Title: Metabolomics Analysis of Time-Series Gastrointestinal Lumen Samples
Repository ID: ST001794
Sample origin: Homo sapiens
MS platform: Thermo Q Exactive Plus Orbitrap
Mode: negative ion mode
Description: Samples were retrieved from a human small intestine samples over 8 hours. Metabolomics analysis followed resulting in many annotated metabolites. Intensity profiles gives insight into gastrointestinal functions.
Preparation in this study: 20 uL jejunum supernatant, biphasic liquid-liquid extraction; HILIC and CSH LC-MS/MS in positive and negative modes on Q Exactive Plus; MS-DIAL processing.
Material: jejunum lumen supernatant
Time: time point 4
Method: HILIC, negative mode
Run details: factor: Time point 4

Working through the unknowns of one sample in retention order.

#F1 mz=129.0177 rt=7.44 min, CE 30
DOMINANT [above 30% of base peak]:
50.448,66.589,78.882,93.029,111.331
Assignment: The ion is C5H5O4-. This scan alone may not settle the call. Much of the strong signal is not assigned to this ion.

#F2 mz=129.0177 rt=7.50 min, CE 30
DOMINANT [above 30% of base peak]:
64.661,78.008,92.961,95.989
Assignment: The ion is C5H5O4-. This scan alone may not settle the call. Much of the strong signal is not assigned to this ion.

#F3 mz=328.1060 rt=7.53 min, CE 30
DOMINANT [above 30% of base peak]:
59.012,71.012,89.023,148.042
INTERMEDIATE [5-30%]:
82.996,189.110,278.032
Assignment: Neutral losses: C6H12O6 to 148.042. Low-mass fragments fit 89.023 C3H5O3-, 71.012 C3H3O2-, 59.012 C2H3O2-. Ranked ion formulas (unconfirmed): C11H22NO8S- (score 0.44, explains 93%); C11H24NO6P2- (score 0.17, explains 93%). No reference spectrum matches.

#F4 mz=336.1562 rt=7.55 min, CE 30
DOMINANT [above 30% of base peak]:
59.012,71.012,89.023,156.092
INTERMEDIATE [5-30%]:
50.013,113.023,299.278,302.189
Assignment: Neutral losses: C6H12O6 to 156.092. Ranked ion formulas (unconfirmed): C14H27NO6P- (score 0.71, explains 81%); C21H22NO3- (score 0.15, explains 81%). The first would be C14H28NO6P as [M-H]-. Under C14H27NO6P-: peaks explained: 113.023 C5H5O3-, 89.023 C3H5O3-, 71.012 C3H3O2-, 59.012 C2H3O2-. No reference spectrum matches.

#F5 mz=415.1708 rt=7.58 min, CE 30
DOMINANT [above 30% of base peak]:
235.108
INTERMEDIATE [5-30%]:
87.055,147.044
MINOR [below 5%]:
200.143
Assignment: Neutral losses: C6H12O6 to 235.108. Low-mass fragments fit 87.055 C3H7N2O-. Ranked ion formulas (unconfirmed): C18H27N2O9- (score 0.40, explains 100%); C19H31N2O4S2- (score 0.08, explains 100%). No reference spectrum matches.

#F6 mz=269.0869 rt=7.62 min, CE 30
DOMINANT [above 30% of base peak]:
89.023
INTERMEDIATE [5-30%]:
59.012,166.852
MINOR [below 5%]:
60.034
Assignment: Tentative composition C9H17O9-.
Peak formulas, by exact mass: m/z 89.023 C3H5O3- (C6H12O6 lost) | m/z 59.012 C2H3O2-

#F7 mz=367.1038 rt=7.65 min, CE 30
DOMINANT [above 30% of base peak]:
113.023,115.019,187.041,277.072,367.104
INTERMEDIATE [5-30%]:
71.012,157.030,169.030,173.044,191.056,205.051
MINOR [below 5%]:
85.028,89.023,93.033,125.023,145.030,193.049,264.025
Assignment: Neutral losses: C6H10O5 to 205.051, C6H12O6 to 187.041. Low-mass fragments fit 71.012 C3H3O2-. No formula scored well. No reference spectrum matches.

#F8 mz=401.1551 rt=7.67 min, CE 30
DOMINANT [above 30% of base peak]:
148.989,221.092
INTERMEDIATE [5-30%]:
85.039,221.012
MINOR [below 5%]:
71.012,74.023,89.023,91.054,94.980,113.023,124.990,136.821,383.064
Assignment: Neutral losses: C6H12O6 to 221.092. Low-mass fragments fit 85.039 C3H5N2O-. No formula scored well. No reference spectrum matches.

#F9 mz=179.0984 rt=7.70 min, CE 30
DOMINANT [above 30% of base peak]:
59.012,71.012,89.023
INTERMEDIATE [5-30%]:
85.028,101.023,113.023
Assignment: No formula scored well. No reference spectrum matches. The spectrum may be mixed.

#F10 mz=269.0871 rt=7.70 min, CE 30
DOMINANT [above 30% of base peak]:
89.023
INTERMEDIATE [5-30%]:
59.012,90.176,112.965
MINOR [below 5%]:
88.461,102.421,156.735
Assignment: Tentative composition C9H17O9-.
Candidates for C9H18O9 [M-H]-, with the chance of each: CC(O)C(=O)OC(O)C(O)C(O)C(O)C(O)CO (12%) | 6-(1,2,3,4-tetrahydroxybutyl)oxane-2,3,4,5-tetrol, OCC(O)C(O)C(O)C1OC(O)C(O)C(O)C1O (3%) | something else (85%)
Peak formulas, by exact mass: m/z 89.023 C3H5O3- (C6H12O6 lost) | m/z 59.012 C2H3O2-

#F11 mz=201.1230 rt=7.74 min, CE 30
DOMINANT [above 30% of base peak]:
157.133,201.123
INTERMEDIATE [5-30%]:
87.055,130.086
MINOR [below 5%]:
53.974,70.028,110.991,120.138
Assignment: Tentatively Ala-Leu, CC(C)CC(NC(=O)C(C)N)C(=O)O or a related isomer (C9H18N2O3, [M-H]-). Class: Carboxylic acids and derivatives.
Candidates for C9H18N2O3 [M-H]-, with the chance of each: Ala-Leu, CC(C)CC(NC(=O)C(C)N)C(=O)O (55%) | Ala-Ile, CCC(C)C(NC(=O)C(C)N)C(=O)O (12%) | something else (33%)
Peak formulas, by exact mass: m/z 201.123 C9H17N2O3- precursor | m/z 157.133 C8H17N2O- (CO2 lost) | m/z 130.086 C6H12NO2- (C3H5NO lost) | m/z 87.055 C3H7N2O- (C6H10O2 lost) | m/z 70.028 C3H4NO- (C6H13NO2 lost)

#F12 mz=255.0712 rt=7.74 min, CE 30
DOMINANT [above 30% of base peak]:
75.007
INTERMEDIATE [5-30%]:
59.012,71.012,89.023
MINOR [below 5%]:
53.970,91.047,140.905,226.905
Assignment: Tentative composition C8H15O9-.
Candidates for C8H16O9 [M-H]-, with the chance of each: O=C(CO)OC(O)C(O)C(O)C(O)C(O)CO (19%) | 2,3,4,5,6,7,8-heptahydroxyoctanoic acid, O=C(O)C(O)C(O)C(O)C(O)C(O)C(O)CO (8%) | 2-[(2R,3S,4R,5R)-1,2,3,4,5,6-hexahydroxyhexoxy]acetic acid, O=C(O)COC(O)C(O)C(O)C(O)C(O)CO (7%) | something else (66%)
Peak formulas, by exact mass: m/z 89.023 C3H5O3- (C5H10O6 lost) | m/z 75.007 C2H3O3- (C6H12O6 lost) | m/z 71.012 C3H3O2- (C5H12O7 lost) | m/z 59.012 C2H3O2- (C6H12O7 lost)

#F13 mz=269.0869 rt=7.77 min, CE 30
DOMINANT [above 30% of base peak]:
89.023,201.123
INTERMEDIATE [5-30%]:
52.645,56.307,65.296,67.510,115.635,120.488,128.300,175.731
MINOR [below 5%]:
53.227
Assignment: Tentative composition C9H17O9-. This scan alone may not settle the call.
Peak formulas, by exact mass: m/z 89.023 C3H5O3- (C6H12O6 lost)

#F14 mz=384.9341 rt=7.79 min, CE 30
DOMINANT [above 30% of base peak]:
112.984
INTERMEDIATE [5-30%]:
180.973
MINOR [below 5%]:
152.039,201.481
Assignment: Likely salt cluster ion: C6O6F9Na2-.

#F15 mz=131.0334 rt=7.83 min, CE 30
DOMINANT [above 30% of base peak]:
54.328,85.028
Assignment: The ion is C5H7O4-. This scan alone may not settle the call.
Peak formulas, by exact mass: m/z 85.028 C4H5O2- (CH2O2 lost)

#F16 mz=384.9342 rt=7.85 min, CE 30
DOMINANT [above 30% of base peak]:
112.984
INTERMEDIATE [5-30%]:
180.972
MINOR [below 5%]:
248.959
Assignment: Likely salt cluster ion: C6O6F9Na2-.

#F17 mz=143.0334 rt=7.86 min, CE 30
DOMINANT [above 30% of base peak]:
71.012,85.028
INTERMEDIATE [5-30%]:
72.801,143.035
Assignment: The ion is C6H7O4-. This scan alone may not settle the call.
Peak formulas, by exact mass: m/z 143.035 C6H7O4- precursor | m/z 85.028 C4H5O2- (C2H2O2 lost) | m/z 71.012 C3H3O2- (C3H4O2 lost)

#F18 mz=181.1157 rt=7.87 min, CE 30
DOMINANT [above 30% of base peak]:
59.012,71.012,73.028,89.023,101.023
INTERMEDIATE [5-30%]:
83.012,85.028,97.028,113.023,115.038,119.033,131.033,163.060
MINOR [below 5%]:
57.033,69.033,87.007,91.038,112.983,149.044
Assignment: No formula scored well. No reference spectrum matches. The spectrum may be mixed.

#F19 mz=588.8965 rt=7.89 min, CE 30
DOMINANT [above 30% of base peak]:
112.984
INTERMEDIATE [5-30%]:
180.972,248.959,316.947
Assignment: Likely inorganic or metal-containing ion.

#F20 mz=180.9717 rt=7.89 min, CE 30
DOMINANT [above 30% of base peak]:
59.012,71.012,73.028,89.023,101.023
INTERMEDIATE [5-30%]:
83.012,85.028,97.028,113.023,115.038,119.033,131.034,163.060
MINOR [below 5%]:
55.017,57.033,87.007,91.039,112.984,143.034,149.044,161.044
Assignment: Ranked ion formulas (unconfirmed): C4H6O4PS- (score 0.21, explains 67%). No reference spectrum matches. The spectrum may be mixed.

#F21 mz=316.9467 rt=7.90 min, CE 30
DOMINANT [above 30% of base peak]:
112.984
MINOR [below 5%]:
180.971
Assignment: Likely salt cluster ion: C5HO6F6Na2-.

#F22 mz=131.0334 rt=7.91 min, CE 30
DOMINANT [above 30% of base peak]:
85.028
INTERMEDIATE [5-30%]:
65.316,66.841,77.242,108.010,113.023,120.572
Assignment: Tentative composition C5H7O4-.
Peak formulas, by exact mass: m/z 113.023 C5H5O3- (H2O lost) | m/z 85.028 C4H5O2- (CH2O2 lost)
